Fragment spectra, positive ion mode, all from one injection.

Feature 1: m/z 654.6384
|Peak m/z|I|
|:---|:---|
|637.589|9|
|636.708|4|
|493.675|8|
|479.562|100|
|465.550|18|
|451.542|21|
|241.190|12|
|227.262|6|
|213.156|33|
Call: Ion formula probably C41H84NO4+. This scan alone may not settle the call. It comes off at 69.9 min.

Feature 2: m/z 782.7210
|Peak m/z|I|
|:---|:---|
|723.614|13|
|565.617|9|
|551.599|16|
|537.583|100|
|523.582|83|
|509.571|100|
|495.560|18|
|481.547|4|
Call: Ion formula probably C48H96NO6+. It comes off at 70.0 min.
Peaks: 523.582 C36H75O+

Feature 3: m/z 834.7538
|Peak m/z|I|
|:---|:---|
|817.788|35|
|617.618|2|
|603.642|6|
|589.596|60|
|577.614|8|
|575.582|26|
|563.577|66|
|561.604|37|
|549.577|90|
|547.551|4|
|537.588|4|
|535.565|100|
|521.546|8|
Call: Ion formula probably C52H100NO6+. This scan alone may not settle the call. It comes off at 70.0 min.

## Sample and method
Organism or sample type: Homo sapiens
MS platform: LTQ Orbitrap Velos
Sample metadata: time: 7 hours; method: lipidomics, positive mode; material: Calu-3 2B4 cells; treatment: icMERS-CoV infection
Data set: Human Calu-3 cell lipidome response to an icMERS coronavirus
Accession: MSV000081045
